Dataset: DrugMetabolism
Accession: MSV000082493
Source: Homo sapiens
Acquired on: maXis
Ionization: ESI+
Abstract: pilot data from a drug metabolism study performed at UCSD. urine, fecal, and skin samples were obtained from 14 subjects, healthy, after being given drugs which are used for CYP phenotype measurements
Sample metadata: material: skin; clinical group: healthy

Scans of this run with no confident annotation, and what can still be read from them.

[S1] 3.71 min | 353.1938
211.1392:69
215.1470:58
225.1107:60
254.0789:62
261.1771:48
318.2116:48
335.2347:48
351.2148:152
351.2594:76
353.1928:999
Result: Ion formula probably C17H30NaO6+. This ion alone may not settle the call.

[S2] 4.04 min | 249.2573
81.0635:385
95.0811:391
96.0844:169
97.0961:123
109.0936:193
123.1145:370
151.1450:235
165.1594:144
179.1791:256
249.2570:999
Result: Composition C18H33+; not identified further. Much of the strong signal is not assigned to this ion.

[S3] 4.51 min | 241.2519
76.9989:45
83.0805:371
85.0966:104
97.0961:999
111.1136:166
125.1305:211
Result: Likely formula C16H32O ([M+H]+, ion C16H33O+). Much of the strong signal is not assigned to this ion.

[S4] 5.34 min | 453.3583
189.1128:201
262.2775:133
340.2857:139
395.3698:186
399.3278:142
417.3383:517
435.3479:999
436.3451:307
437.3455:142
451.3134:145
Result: Ion formula probably C27H49O5+.
